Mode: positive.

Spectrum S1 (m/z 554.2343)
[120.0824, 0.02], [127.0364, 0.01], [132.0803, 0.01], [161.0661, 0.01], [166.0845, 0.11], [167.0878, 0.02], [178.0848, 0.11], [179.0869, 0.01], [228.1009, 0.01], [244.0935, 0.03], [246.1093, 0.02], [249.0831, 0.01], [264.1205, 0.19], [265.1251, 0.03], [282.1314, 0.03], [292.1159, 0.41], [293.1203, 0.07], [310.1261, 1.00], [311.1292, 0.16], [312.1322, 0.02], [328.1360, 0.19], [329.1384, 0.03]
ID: Candidate ion formulas, none certain: C30H36NO9+ 0.28. RT 48 s.

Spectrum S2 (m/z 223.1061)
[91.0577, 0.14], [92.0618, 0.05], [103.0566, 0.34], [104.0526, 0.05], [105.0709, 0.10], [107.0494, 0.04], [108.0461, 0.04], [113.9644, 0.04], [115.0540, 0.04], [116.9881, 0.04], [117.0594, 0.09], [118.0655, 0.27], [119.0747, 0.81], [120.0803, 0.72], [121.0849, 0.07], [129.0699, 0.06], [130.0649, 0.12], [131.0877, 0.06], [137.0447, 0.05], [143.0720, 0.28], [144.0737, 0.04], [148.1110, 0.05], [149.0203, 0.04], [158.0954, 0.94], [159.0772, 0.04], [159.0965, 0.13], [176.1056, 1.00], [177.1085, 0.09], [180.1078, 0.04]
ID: Likely formula C11H14N2O3 ([M+H]+, ion C11H15N2O3+). RT 58 s.

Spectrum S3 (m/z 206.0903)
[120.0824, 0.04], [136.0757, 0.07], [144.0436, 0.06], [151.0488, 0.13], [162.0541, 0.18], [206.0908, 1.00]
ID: Candidate ion formulas, none certain: C10H12N3O2+ 0.73. The first would be C10H11N3O2 as [M+H]+. Assuming C10H12N3O2+: fragments: 162.0541 C9H8NO2+, 151.0488 C7H7N2O2+, 144.0436 C9H6NO+, 136.0757 C8H10NO+, 120.0824 C8H10N+. RT 64 s.

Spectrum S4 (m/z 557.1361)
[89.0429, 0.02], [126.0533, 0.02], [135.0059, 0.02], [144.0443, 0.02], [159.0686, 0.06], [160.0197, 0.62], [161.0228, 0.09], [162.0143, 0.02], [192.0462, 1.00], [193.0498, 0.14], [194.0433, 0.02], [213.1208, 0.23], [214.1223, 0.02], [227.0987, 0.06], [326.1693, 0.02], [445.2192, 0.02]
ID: Candidate ion formulas, none certain: C24H26N2NaO12+ 0.14. RT 227 s.

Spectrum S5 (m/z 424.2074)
[84.0829, 0.03], [86.1007, 0.04], [104.1086, 0.22] [C5H14NO+], [105.1114, 0.03], [121.1007, 0.03], [125.0000, 0.08] [C2H6O4P+], [131.0017, 0.09], [132.0071, 0.02], [136.0741, 0.02], [139.1113, 0.03], [140.0701, 0.02], [149.0124, 0.02], [154.1212, 0.02], [160.9872, 0.02], [166.0601, 0.03], [166.1219, 0.03], [184.0715, 1.00] [C5H15NO4P+], [185.0742, 0.08], [224.0880, 0.02], [257.0888, 0.02], [258.1115, 0.03], [331.2111, 0.02], [424.2035, 0.07] [C18H35NO8P+ (precursor)]
ID: Tentatively the lipid PC 10:1 (C18H34NO8P, [M+H]+). Estimated probability 0.85. RT 237 s.

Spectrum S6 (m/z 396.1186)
[140.0709, 0.07] [C7H10NO2+], [206.0815, 0.07] [C11H12NO3+ (C9H6N2O3 lost)], [207.0903, 0.04] [C14H11N2+ (C6H7NO6 lost)], [235.0890, 0.04], [263.0798, 1.00] [C16H11N2O2+ (C4H7NO4 lost)], [264.0822, 0.27], [265.0863, 0.04], [281.0909, 0.17] [C16H13N2O3+ (C4H5NO3 lost)], [291.0770, 0.10] [C17H11N2O3+ (C3H7NO3 lost)], [292.0747, 0.03], [309.0862, 0.09] [C17H13N2O4+ (C3H5NO2 lost)]
ID: Likely formula C20H17N3O6 ([M+H]+, ion C20H18N3O6+). Estimated probability 0.89. RT 286 s.
Possible structures for C20H17N3O6 [M+H]+ (probability): O=C(NC(CO)C(=O)O)c1cc2c([nH]c3ccccc32)c(-c2ccc(CO)o2)n1 (in silico) 20%; not listed 80%

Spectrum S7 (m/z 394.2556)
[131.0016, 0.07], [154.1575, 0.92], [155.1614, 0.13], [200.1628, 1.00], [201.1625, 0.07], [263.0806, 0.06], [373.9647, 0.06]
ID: Candidate ion formulas, none certain: C22H36NO5+ 0.46; C19H40NO5S+ 0.11. Fragments with one fitting formula: 154.1575 C10H20N+. RT 291 s.

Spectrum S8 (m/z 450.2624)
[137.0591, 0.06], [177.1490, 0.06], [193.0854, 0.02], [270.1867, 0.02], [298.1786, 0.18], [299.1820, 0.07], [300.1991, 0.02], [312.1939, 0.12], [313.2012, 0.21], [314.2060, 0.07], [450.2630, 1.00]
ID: Candidate ion formulas, none certain: C25H40NO4S+ 0.31; C21H41NO7P+ 0.11. RT 319 s.

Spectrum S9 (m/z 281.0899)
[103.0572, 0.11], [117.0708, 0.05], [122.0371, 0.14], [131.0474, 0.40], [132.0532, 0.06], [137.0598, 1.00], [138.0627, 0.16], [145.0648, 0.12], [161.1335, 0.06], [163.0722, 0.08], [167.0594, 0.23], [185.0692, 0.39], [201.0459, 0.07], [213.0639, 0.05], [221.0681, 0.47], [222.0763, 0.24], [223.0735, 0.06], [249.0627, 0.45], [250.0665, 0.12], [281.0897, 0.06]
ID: Candidate ion formulas, none certain: C16H13N2O3+ 0.63. The first would be C16H12N2O3 as [M+H]+. Assuming C16H13N2O3+: fragment formulas: 249.0627 C15H9N2O2+, 221.0681 C14H9N2O+, 213.0639 C12H9N2O2+, 185.0692 C11H9N2O+, 167.0594 C11H7N2+, 145.0648 C10H9O+, 137.0598 C8H9O2+, 131.0474 C9H7O+, 117.0708 C9H9+. Mass differences fit CH4O to 249.0627, C2H4O2 to 221.0681. RT 345 s.

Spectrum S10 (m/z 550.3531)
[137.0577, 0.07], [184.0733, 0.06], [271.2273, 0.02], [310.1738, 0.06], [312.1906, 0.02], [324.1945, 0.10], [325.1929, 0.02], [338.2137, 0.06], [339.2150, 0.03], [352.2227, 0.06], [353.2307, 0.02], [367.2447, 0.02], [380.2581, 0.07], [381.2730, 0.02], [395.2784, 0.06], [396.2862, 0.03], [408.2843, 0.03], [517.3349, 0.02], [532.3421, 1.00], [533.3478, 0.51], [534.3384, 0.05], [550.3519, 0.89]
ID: Candidate ion formulas, none certain: C34H48NO5+ 0.67; C31H52NO5S+ 0.14. Assuming C34H48NO5+: fragment formulas: 532.3421 C34H46NO4+, 395.2784 C23H39O5+, 380.2581 C25H34NO2+, 338.2137 C22H28NO2+, 324.1945 C21H26NO2+, 137.0577 C8H9O2+. Mass differences fit H2O to 532.3421. RT 368 s.

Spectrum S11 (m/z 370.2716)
[121.0922, 0.04], [134.0964, 0.31] [C9H12N+], [135.1028, 0.05], [137.0591, 0.14] [C8H9O2+], [148.1128, 0.04] [C10H14N+], [233.2162, 0.04], [234.2233, 0.11] [C16H28N+ (C8H8O2 lost)], [370.2727, 1.00] [C24H36NO2+ (precursor)]
ID: Best ion formula, uncertain: C24H36NO2+. Estimated probability 0.68. RT 375 s.

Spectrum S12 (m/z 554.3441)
[104.1083, 0.34] [C5H14NO+], [184.0722, 1.00] [C5H15NO4P+], [185.0780, 0.08], [222.0882, 0.22], [226.0862, 0.05] [C14H12NO2+], [239.0876, 0.05], [256.0939, 0.15], [267.1157, 0.08], [299.1095, 0.13], [308.1270, 0.06] [C12H23NO6P+], [312.1155, 0.18], [499.2449, 0.14], [521.3350, 0.05], [536.3306, 0.07] [C26H51NO8P+ (H2O lost)], [554.3444, 0.14] [C26H53NO9P+ (precursor)]
ID: Likely formula C26H52NO9P ([M+H]+, ion C26H53NO9P+). Class: Glycerophospholipids. Estimated probability 0.95. RT 376 s.
Possible structures for C26H52NO9P [M+H]+ (probability): CC(=O)OC(COCCCCCCCCCCCCCCCC(=O)O)COP(=O)([O-])OCC[N+](C)(C)C 24%; CCCCCCCCC1OC1CCCCCCCC(=O)OCC(COP(=O)([O-])OCC[N+](C)(C)C)OO (in silico) 5%; not listed 71%

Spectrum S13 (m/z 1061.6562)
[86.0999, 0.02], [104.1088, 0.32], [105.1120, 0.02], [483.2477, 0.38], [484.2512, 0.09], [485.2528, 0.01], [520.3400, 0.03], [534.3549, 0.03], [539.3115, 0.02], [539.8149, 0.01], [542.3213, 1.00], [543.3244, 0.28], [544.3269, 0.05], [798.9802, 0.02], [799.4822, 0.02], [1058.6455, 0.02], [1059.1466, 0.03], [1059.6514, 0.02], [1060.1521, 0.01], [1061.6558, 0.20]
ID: Best ion formula, uncertain: C52H100N2NaO14P2+. Much of the strong signal is not assigned to this ion. RT 415 s.

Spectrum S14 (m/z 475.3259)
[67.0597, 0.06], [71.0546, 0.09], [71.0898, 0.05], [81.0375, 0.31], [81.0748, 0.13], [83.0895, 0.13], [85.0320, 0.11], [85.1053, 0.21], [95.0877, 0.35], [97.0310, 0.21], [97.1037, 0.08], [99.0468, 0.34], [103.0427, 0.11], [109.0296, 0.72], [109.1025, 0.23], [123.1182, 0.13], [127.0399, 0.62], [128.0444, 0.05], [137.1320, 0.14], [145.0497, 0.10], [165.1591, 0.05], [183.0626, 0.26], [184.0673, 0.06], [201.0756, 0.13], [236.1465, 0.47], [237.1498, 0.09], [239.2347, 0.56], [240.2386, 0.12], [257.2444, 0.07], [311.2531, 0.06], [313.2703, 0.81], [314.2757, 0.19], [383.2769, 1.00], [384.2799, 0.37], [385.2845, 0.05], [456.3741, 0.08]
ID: Fragments with one fitting formula: 123.1182 C9H15+, 109.1025 C8H13+. RT 452 s.

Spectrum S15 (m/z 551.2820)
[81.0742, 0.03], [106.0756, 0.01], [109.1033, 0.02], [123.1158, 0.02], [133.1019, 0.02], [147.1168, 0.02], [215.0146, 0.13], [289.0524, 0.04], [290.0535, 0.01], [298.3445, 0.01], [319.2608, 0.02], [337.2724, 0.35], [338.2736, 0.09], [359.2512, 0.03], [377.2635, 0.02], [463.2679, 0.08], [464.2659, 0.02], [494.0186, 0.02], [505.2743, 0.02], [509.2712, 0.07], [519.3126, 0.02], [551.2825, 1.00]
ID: Candidate ion formulas, none certain: C30H39N4O6+ 0.14. Mass differences fit C2H2O to 509.2712. RT 486 s.

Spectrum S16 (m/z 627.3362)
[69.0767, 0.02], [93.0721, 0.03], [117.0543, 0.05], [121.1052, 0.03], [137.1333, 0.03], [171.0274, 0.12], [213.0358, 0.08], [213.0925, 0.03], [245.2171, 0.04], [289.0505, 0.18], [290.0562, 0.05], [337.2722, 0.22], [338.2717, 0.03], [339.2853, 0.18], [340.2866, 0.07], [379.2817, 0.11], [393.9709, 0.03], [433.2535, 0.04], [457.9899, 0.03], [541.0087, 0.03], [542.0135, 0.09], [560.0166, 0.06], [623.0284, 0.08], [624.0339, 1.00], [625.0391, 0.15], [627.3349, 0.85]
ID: Best ion formula, uncertain: C30H52NaO12+. A better scan would help confirm this. RT 498 s.

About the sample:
Source given for the study: food metagenome
Instrument: maXis
Material: food and beverage
Extract: ethanol
Method: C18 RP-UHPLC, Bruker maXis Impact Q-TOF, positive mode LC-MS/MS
Title: Global Foodomics dataset 3500
